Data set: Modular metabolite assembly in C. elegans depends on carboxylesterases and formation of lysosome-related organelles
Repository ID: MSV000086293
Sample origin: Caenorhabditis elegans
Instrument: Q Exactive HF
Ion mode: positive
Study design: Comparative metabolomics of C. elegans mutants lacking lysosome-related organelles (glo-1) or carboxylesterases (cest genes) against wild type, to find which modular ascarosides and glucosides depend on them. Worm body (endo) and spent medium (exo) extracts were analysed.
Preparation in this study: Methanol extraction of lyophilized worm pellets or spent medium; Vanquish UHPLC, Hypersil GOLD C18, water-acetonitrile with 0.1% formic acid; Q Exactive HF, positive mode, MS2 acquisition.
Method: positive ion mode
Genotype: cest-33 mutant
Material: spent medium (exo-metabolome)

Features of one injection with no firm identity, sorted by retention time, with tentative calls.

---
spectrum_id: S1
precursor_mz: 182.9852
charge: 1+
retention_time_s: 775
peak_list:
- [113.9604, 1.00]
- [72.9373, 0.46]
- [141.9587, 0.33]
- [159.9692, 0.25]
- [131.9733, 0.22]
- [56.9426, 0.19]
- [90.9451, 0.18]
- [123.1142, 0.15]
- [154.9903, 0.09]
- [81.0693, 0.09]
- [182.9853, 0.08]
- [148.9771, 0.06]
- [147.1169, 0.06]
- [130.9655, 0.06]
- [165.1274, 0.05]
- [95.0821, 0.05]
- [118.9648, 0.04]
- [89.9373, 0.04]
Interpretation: Likely inorganic or metal-containing ion.

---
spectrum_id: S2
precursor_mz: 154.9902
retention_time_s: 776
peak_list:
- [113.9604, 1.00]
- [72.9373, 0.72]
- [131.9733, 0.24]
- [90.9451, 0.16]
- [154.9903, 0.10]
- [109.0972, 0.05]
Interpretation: Likely inorganic or metal-containing ion.

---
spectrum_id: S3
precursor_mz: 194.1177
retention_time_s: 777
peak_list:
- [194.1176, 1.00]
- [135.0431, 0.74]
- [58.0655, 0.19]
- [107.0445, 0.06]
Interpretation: [M]+ of C11H16NO2; best candidate, uncertain: (4-carboxyphenyl)methyl-trimethylazanium, C[N+](C)(C)Cc1ccc(C(=O)O)cc1.
Candidates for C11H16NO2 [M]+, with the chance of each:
  58% (4-carboxyphenyl)methyl-trimethylazanium, C[N+](C)(C)Cc1ccc(C(=O)O)cc1
  6% (3-carboxyphenyl)methyl-trimethylazanium, C[N+](C)(C)Cc1cccc(C(=O)O)c1
  36% other
Peaks:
  194.1176 = precursor
  135.0431 = C8H7O2+
  58.0655 = C3H8N+

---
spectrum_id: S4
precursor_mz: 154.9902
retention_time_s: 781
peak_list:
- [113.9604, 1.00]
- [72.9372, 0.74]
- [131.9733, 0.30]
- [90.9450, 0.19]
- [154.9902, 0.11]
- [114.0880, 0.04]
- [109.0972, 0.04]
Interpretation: Likely inorganic or metal-containing ion.

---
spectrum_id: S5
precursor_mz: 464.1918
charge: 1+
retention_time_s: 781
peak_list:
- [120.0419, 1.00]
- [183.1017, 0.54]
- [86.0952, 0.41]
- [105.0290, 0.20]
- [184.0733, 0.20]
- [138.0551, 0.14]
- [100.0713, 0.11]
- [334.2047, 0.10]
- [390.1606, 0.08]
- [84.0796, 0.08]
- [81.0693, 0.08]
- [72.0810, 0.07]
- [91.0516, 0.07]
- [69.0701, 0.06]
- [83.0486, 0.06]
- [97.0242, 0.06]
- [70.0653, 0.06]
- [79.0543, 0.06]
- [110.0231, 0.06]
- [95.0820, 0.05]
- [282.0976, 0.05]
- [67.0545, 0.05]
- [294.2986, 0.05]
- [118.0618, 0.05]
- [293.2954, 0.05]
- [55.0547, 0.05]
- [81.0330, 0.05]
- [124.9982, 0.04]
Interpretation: Low-mass fragments fit 110.0231 C5H4NO2+, 83.0486 C5H7O+, 81.0693 C6H9+, 79.0543 C6H7+, 72.0810 C4H10N+, 70.0653 C4H8N+, 69.0701 C5H9+, 67.0545 C5H7+. No confident formula. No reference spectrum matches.

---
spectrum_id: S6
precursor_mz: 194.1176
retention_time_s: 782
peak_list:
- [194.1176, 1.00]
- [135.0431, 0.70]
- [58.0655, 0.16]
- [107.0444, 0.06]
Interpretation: [M]+ of C11H16NO2; best candidate, uncertain: (4-carboxyphenyl)methyl-trimethylazanium, C[N+](C)(C)Cc1ccc(C(=O)O)cc1.
Candidates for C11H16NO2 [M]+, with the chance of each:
  58% (4-carboxyphenyl)methyl-trimethylazanium, C[N+](C)(C)Cc1ccc(C(=O)O)cc1
  6% (3-carboxyphenyl)methyl-trimethylazanium, C[N+](C)(C)Cc1cccc(C(=O)O)c1
  36% other
Peaks:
  194.1176 = precursor
  135.0431 = C8H7O2+
  58.0655 = C3H8N+

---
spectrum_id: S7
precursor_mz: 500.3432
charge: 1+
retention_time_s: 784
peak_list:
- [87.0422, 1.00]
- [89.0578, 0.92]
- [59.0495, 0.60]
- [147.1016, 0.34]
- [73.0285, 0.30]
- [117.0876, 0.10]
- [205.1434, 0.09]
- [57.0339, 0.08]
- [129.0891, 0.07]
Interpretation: Tentative composition C23H50NO10+. This spectrum alone may not be enough to confirm it. Much of the strong signal is not assigned to this ion.

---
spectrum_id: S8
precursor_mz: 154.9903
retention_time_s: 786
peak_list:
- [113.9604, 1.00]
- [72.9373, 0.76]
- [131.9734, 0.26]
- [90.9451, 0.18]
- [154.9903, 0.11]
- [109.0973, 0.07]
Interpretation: Likely inorganic or metal-containing ion.

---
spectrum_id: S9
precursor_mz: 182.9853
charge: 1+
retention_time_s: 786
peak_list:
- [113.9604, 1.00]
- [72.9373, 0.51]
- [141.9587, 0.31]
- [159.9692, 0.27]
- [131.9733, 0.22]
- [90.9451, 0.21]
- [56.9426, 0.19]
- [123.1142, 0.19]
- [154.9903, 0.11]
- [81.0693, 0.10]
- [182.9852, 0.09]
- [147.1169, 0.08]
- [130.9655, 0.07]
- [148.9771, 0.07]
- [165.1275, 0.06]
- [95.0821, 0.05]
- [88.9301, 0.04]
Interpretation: Likely inorganic or metal-containing ion.

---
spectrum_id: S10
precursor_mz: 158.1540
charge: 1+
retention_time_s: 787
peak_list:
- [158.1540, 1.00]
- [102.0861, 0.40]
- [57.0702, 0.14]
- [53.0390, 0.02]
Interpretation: Ion formula C9H20NO+; adduct and structure open. A better scan would help confirm this.

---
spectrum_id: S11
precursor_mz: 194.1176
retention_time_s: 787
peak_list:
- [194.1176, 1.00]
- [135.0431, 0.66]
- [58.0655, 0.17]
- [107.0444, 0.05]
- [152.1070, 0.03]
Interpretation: [M]+ of C11H16NO2; best candidate, uncertain: (4-carboxyphenyl)methyl-trimethylazanium, C[N+](C)(C)Cc1ccc(C(=O)O)cc1.
Candidates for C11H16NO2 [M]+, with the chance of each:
  58% (4-carboxyphenyl)methyl-trimethylazanium, C[N+](C)(C)Cc1ccc(C(=O)O)cc1
  6% (3-carboxyphenyl)methyl-trimethylazanium, C[N+](C)(C)Cc1cccc(C(=O)O)c1
  36% other
Peaks:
  194.1176 = precursor
  152.1070 = C9H14NO+
  135.0431 = C8H7O2+
  58.0655 = C3H8N+

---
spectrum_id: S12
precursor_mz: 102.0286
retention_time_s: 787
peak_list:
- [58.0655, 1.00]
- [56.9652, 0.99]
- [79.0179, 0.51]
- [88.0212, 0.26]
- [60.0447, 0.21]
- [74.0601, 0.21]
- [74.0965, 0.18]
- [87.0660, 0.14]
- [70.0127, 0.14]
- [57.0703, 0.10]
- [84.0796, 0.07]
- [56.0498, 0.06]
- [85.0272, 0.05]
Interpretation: No confident formula. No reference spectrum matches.

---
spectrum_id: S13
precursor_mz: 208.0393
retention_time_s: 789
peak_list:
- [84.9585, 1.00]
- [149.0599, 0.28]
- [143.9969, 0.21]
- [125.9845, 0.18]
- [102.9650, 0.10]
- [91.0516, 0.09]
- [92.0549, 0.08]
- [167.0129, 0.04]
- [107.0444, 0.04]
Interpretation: Likely inorganic or metal-containing ion.

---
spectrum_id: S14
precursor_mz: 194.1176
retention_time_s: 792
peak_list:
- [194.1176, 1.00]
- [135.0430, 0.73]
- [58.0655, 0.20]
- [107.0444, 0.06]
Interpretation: [M]+ of C11H16NO2; best candidate, uncertain: (4-carboxyphenyl)methyl-trimethylazanium, C[N+](C)(C)Cc1ccc(C(=O)O)cc1.
Candidates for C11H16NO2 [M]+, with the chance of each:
  58% (4-carboxyphenyl)methyl-trimethylazanium, C[N+](C)(C)Cc1ccc(C(=O)O)cc1
  6% (3-carboxyphenyl)methyl-trimethylazanium, C[N+](C)(C)Cc1cccc(C(=O)O)c1
  36% other
Peaks:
  194.1176 = precursor
  135.0430 = C8H7O2+
  58.0655 = C3H8N+

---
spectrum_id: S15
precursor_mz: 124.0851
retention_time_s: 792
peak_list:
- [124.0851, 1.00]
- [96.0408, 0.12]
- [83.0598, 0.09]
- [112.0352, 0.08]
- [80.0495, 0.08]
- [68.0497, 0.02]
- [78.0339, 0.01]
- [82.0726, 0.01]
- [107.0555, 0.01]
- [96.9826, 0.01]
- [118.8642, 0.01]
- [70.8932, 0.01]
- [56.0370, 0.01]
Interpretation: Low-mass fragments fit 83.0598 C4H7N2+, 80.0495 C5H6N+, 78.0339 C5H4N+, 68.0497 C4H6N+. No confident formula. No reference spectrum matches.

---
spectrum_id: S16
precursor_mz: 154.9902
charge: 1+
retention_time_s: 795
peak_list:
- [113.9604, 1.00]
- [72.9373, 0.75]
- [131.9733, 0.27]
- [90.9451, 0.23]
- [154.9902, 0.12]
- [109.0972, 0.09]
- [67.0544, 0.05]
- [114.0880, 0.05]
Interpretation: Likely inorganic or metal-containing ion.

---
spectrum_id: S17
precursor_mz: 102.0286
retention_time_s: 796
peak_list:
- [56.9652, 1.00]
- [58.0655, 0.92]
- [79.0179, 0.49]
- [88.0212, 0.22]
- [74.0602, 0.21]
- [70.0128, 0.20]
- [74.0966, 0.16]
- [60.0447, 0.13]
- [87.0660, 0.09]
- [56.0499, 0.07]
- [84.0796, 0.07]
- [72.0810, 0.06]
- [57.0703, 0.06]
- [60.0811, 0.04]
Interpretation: No confident formula. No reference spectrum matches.

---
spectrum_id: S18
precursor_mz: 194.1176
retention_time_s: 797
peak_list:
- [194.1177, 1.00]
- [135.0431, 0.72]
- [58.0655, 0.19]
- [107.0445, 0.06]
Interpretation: [M]+ of C11H16NO2; best candidate, uncertain: (4-carboxyphenyl)methyl-trimethylazanium, C[N+](C)(C)Cc1ccc(C(=O)O)cc1.
Candidates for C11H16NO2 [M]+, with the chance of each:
  58% (4-carboxyphenyl)methyl-trimethylazanium, C[N+](C)(C)Cc1ccc(C(=O)O)cc1
  6% (3-carboxyphenyl)methyl-trimethylazanium, C[N+](C)(C)Cc1cccc(C(=O)O)c1
  36% other
Peaks:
  194.1177 = precursor
  135.0431 = C8H7O2+
  58.0655 = C3H8N+

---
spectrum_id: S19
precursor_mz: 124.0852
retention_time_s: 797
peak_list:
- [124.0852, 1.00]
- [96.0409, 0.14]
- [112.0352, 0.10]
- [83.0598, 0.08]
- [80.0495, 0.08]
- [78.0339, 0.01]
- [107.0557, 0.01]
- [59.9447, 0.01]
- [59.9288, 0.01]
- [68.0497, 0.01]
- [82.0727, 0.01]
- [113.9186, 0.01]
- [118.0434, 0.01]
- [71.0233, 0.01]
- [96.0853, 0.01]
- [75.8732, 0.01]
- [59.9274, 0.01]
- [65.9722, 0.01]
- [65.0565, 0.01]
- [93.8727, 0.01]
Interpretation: Low-mass fragments fit 83.0598 C4H7N2+, 80.0495 C5H6N+, 78.0339 C5H4N+. No confident formula. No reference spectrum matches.
